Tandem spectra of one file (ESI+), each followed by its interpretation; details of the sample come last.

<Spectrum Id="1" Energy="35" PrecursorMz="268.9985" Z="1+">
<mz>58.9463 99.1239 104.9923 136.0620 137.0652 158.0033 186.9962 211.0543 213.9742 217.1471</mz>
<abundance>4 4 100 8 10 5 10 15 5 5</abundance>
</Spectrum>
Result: Probably not a sample metabolite as such: salt cluster ion, C6H9O6Na4+. Confidence 0.97. tR 6.2 min.

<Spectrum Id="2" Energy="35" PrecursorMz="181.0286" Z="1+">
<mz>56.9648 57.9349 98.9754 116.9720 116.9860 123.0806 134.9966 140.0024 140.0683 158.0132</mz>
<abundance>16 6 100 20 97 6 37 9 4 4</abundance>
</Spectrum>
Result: Reads as inorganic or metal-containing ion. Confidence 0.80. tR 6.2 min.

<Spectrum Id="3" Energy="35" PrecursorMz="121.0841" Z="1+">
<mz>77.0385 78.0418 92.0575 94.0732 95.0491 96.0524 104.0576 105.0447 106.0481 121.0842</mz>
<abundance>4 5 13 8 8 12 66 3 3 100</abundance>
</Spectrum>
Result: Composition C8H10N+; not identified further. What was isolated is the M+1 isotope of that ion. tR 6.3 min.

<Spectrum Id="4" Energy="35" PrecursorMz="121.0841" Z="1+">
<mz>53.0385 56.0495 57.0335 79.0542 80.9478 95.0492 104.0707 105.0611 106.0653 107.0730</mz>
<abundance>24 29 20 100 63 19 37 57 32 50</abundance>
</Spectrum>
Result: Best ion formula, uncertain: C8H10N+. What was isolated is the M+1 isotope of that ion. Confidence 0.86. tR 6.3 min.

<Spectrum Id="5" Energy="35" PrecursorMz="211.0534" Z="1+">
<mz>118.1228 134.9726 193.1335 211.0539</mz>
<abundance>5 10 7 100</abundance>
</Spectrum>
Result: Reads as inorganic or metal-containing ion. This scan alone may not settle the call. Confidence 0.78. tR 6.3 min.

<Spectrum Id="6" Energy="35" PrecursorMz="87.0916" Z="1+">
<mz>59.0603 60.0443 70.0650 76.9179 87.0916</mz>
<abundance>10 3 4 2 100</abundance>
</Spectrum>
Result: Likely formula C4H10N2 ([M+H]+, ion C4H11N2+). Confidence 0.87. The spectrum may be mixed. tR 6.3 min.
Chance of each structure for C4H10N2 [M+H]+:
  Piperazine, C1CNCCN1: 0.23
  2-methylazetidin-2-amine, CC1(N)CCN1: 0.05
  pyrrolidin-3-amine, NC1CCNC1: 0.04
  none of these: 0.68
Fragment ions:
  59.0603 C2H7N2+
  70.0650 C4H8N+
  87.0916 C4H11N2+ precursor

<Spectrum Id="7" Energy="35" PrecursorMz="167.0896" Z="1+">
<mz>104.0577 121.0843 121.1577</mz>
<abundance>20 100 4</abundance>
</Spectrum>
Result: Composition C9H12NO2+; not identified further. What was isolated is the M+1 isotope of that ion. tR 6.3 min.

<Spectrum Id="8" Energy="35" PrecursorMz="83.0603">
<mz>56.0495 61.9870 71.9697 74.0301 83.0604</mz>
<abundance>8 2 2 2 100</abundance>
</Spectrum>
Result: Likely formula C4H6N2 ([M+H]+, ion C4H7N2+). Confidence 0.79. tR 6.3 min.
Chance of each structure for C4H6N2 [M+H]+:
  Fomepizole, Cc1cn[nH]c1: 0.41
  1-Methylimidazole, Cn1ccnc1: 0.14
  4-methylimidazole, Cc1cnc[nH]1: 0.05
  none of these: 0.40
Fragment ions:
  56.0495 C3H6N+
  83.0604 C4H7N2+ precursor

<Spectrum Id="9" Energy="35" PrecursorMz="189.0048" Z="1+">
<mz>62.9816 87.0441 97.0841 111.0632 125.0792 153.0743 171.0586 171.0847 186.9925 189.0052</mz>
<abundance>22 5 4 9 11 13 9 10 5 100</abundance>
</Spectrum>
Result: Unknown. tR 6.3 min.

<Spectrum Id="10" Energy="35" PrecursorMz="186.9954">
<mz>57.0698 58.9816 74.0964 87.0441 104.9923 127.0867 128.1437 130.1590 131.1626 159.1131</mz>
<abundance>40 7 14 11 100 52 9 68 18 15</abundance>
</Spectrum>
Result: No confident match or formula. tR 6.3 min.

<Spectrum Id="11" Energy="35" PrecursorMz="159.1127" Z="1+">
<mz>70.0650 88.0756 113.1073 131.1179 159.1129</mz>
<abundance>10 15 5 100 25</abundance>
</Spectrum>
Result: Likely 4-(2-hydroxyethyl)piperazine-1-carbaldehyde, O=CN1CCN(CCO)CC1 (C7H14N2O2, [M+H]+). Confidence 0.74. tR 6.3 min.
Chance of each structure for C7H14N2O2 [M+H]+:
  4-(2-hydroxyethyl)piperazine-1-carbaldehyde, O=CN1CCN(CCO)CC1: 0.74
  1-(2-hydroxyethyl)-3-methylpiperazin-2-one, CC1NCCN(CCO)C1=O: 0.03
  none of these: 0.23
Fragment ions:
  70.0650 C4H8N+
  88.0756 C4H10NO+
  113.1073 C6H13N2+
  131.1179 C6H15N2O+
  159.1129 C7H15N2O2+ precursor

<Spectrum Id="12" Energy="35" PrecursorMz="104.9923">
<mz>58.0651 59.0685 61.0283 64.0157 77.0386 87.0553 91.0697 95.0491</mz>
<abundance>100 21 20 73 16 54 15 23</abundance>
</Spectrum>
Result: Not annotated. tR 6.3 min.

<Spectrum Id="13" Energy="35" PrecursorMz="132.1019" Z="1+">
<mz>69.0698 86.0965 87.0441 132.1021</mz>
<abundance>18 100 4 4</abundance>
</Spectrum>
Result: Tentatively Isoleucine, CCC(C)C(N)C(=O)O or a related isomer (C6H13NO2, [M+H]+). Confidence 0.53. tR 6.3 min.
Chance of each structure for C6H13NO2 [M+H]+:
  Isoleucine, CCC(C)C(N)C(=O)O: 0.53
  Leucine, CC(C)CC(N)C(=O)O: 0.09
  Norleucine, CCCCC(N)C(=O)O: 0.03
  none of these: 0.35
Fragment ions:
  69.0698 C5H9+
  86.0965 C5H12N+
  87.0441 C4H7O2+
  132.1021 C6H14NO2+ precursor

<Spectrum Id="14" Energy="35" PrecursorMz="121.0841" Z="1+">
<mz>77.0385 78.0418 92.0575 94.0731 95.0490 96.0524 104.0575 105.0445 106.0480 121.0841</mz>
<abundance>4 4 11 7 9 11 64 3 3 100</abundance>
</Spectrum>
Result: Mass differences fit NH3 to 104.0575, HCN to 94.0731. tR 6.3 min.

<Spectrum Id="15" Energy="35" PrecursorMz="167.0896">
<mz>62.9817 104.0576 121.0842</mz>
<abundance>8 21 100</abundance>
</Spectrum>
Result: Composition C9H12NO2+; not identified further. What was isolated is the M+1 isotope of that ion. The spectrum may be mixed. tR 6.3 min.

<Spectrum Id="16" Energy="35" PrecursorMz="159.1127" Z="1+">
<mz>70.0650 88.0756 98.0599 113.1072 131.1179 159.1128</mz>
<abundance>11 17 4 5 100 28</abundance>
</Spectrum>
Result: Likely 4-(2-hydroxyethyl)piperazine-1-carbaldehyde, O=CN1CCN(CCO)CC1 (C7H14N2O2, [M+H]+). Confidence 0.74. tR 6.4 min.
Chance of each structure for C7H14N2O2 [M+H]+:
  4-(2-hydroxyethyl)piperazine-1-carbaldehyde, O=CN1CCN(CCO)CC1: 0.74
  1-(2-hydroxyethyl)-3-methylpiperazin-2-one, CC1NCCN(CCO)C1=O: 0.03
  none of these: 0.23
Fragment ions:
  70.0650 C4H8N+
  88.0756 C4H10NO+
  98.0599 C5H8NO+
  113.1072 C6H13N2+
  131.1179 C6H15N2O+
  159.1128 C7H15N2O2+ precursor

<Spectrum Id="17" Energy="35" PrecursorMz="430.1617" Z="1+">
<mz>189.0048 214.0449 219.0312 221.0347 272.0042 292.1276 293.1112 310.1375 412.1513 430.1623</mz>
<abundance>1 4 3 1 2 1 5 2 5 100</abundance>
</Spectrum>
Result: Mass differences fit H2O to 412.1513. Formula candidates: C16H29N3NaO7S+, score 0.45; C22H28N3O2S2+, score 0.34. tR 6.4 min.

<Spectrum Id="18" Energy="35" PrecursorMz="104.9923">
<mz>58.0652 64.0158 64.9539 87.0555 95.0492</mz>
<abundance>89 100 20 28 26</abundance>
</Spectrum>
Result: Unknown. tR 6.4 min.

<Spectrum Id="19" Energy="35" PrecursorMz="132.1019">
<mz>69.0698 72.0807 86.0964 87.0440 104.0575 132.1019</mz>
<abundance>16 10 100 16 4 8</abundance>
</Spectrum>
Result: Tentatively Leucine, CC(C)CC(N)C(=O)O or a related isomer (C6H13NO2, [M+H]+). Class: Carboxylic acids and derivatives. Confidence 0.53. tR 6.4 min.
Chance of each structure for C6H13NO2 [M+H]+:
  Leucine, CC(C)CC(N)C(=O)O: 0.53
  Isoleucine, CCC(C)C(N)C(=O)O: 0.09
  none of these: 0.38
Fragment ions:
  69.0698 C5H9+
  72.0807 C4H10N+
  86.0964 C5H12N+
  87.0440 C4H7O2+
  132.1019 C6H14NO2+ precursor

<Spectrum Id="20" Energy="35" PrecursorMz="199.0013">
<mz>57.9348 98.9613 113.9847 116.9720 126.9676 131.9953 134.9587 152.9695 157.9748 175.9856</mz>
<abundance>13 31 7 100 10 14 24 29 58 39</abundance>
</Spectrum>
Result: Reads as inorganic or metal-containing ion. Confidence 0.80. tR 6.4 min.

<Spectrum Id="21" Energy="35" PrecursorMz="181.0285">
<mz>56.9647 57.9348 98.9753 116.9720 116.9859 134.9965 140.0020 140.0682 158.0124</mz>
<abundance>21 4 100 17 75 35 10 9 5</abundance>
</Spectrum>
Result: Reads as inorganic or metal-containing ion. Confidence 0.80. tR 6.4 min.

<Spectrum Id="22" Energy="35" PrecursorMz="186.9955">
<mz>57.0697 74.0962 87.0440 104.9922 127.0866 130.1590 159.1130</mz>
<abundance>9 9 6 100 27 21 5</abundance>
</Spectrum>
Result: No annotation. tR 6.4 min.

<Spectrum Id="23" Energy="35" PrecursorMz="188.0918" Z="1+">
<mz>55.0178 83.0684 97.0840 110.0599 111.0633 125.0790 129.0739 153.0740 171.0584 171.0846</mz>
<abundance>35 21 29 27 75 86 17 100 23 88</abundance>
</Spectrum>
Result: Best ion formula, uncertain: C8H14NO4+. Some main peaks are unassigned, so the spectrum may be mixed. tR 6.4 min.

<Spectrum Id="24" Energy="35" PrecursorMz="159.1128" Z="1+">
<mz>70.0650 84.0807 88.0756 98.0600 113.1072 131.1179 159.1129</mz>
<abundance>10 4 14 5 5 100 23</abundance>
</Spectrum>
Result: Likely 4-(2-hydroxyethyl)piperazine-1-carbaldehyde, O=CN1CCN(CCO)CC1 (C7H14N2O2, [M+H]+). Confidence 0.74. tR 6.5 min.
Chance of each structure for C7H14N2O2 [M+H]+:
  4-(2-hydroxyethyl)piperazine-1-carbaldehyde, O=CN1CCN(CCO)CC1: 0.74
  1-(2-hydroxyethyl)-3-methylpiperazin-2-one, CC1NCCN(CCO)C1=O: 0.03
  none of these: 0.23
Fragment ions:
  70.0650 C4H8N+
  84.0807 C5H10N+
  88.0756 C4H10NO+
  98.0600 C5H8NO+
  113.1072 C6H13N2+
  131.1179 C6H15N2O+
  159.1129 C7H15N2O2+ precursor

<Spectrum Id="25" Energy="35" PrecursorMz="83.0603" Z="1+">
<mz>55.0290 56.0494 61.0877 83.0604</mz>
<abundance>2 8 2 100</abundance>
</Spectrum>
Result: Likely formula C4H6N2 ([M+H]+, ion C4H7N2+). Confidence 0.81. tR 6.5 min.
Chance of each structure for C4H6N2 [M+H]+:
  Fomepizole, Cc1cn[nH]c1: 0.33
  1-Methylimidazole, Cn1ccnc1: 0.08
  4-methylimidazole, Cc1cnc[nH]1: 0.07
  none of these: 0.52
Fragment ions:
  55.0290 C2H3N2+
  56.0494 C3H6N+
  83.0604 C4H7N2+ precursor

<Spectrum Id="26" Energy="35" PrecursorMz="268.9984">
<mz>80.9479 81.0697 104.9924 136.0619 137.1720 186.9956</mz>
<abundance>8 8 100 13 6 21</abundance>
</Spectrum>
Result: Probably not a sample metabolite as such: salt cluster ion, C6H9O6Na4+. Confidence 0.97. tR 6.5 min.

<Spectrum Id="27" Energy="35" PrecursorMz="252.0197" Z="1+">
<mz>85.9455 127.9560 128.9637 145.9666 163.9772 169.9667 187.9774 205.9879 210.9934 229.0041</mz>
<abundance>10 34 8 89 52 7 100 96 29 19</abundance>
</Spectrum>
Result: Reads as inorganic or metal-containing ion. Confidence 0.80. tR 6.5 min.

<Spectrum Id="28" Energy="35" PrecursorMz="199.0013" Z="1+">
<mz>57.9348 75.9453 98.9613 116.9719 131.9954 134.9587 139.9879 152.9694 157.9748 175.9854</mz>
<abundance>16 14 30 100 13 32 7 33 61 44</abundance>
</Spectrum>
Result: Reads as inorganic or metal-containing ion. Confidence 0.80. tR 6.5 min.

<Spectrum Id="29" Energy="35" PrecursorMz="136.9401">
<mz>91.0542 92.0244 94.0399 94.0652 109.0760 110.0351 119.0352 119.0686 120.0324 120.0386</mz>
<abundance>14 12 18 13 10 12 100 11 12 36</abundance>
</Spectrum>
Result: Unknown. tR 6.5 min.

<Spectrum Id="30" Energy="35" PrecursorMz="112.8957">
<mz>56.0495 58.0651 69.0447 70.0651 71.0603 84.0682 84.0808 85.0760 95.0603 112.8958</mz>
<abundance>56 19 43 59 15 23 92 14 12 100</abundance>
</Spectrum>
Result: Unknown. The spectrum may be mixed. tR 6.5 min.

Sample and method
Source: Homo sapiens
Acquired on: Thermo Orbitrap Fusion Lumos Tribrid
Study design: Pre-infusion CD19 CAR-T cell products from leukemia patients were profiled by untargeted metabolomics. The design compares products from patients with long-term versus short-term clinical response.
Method: HILIC positive mode
Clinical group: leukemia
Material: pre-infusion CD19 CAR-T cells
Run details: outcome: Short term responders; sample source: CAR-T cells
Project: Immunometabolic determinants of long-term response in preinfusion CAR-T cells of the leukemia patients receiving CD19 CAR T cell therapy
